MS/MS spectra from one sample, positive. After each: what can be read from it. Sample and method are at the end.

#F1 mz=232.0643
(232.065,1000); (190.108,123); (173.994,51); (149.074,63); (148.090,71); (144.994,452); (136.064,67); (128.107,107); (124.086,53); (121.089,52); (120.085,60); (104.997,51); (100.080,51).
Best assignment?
Ranked ion formulas (unconfirmed): C9H14NO4S+, score 0.26. RT = 754 s

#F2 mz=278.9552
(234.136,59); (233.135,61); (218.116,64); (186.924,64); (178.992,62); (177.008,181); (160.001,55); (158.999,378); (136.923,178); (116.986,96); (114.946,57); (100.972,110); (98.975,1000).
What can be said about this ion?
Reads as inorganic or metal-containing ion. RT = 953 s

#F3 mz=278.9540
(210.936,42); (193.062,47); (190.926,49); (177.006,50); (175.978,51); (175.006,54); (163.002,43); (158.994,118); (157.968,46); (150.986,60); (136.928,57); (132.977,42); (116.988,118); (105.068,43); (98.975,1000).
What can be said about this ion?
Reads as inorganic or metal-containing ion. RT = 902 s

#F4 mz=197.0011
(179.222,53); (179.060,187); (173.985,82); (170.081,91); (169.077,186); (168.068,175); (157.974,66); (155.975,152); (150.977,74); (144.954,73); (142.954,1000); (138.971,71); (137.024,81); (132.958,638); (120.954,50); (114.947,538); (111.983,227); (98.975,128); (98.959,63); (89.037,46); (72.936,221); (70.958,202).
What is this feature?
Reads as inorganic or metal-containing ion. RT = 185 s

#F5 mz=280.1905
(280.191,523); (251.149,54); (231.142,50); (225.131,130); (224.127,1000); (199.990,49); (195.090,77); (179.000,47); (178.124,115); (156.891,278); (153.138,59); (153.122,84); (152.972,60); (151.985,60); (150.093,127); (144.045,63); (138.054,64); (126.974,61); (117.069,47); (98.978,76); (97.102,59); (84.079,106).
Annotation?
Likely formula C16H25NO3 ([M+H]+, ion C16H26NO3+). RT = 400 s.
Peak formulas, by exact mass: 280.191 = precursor | 224.127 = C12H18NO3+ (loss of C4H8) | 144.045 = C9H6NO+ | 138.054 = C7H8NO2+ | 117.069 = C9H9+

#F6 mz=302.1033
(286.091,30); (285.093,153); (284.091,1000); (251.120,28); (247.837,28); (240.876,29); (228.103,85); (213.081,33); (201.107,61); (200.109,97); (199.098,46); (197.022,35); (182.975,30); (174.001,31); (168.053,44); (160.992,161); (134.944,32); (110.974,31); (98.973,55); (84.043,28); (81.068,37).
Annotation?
Ion formula probably C16H16NO5+. A better scan would help confirm this. RT = 237 s.
Peak formulas, by exact mass: 284.091 = C16H14NO4+ (loss of H2O) | 228.103 = C14H14NO2+ (loss of C2H2O3)

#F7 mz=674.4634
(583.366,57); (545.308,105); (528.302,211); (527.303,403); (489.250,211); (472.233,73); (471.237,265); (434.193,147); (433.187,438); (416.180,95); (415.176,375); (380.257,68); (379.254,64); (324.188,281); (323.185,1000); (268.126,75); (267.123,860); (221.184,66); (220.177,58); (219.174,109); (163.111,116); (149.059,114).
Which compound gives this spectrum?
Likely CC(C)(C)c1cc(CCC(=O)OCC(CO)(CO)COC(=O)CCc2cc(C(C)(C)C)c(O)c(C(C)(C)C)c2)cc(C(C)(C)C)c1O (C39H60O8, [M+NH4]+). RT = 514 s.
Candidates for C39H60O8 [M+NH4]+, with the chance of each: CC(C)(C)c1cc(CCC(=O)OCC(CO)(CO)COC(=O)CCc2cc(C(C)(C)C)c(O)c(C(C)(C)C)c2)cc(C(C)(C)C)c1O 0.77 | not listed 0.23
Peak formulas, by exact mass: 545.308 = C31H45O8+ | 489.250 = C27H37O8+ | 433.187 = C23H29O8+ | 380.257 = C25H34NO2+ | 323.185 = C18H27O5+ | 267.123 = C14H19O5+ | 219.174 = C15H23O+ (*Cc1cc(C(C)(C)C)c(O)c(C(C)(C)C)c1) | 163.111 = C11H15O+ | 149.059 = C9H9O2+

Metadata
Mass spectrometer: impact
Preparation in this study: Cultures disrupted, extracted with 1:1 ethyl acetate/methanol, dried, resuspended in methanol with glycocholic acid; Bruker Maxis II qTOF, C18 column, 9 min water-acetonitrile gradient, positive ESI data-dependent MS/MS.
Setting: static 24-well plate, 37 C
Run type: medium control
Medium: SCFM1 artificial sputum medium
Time: 72 h
Dataset: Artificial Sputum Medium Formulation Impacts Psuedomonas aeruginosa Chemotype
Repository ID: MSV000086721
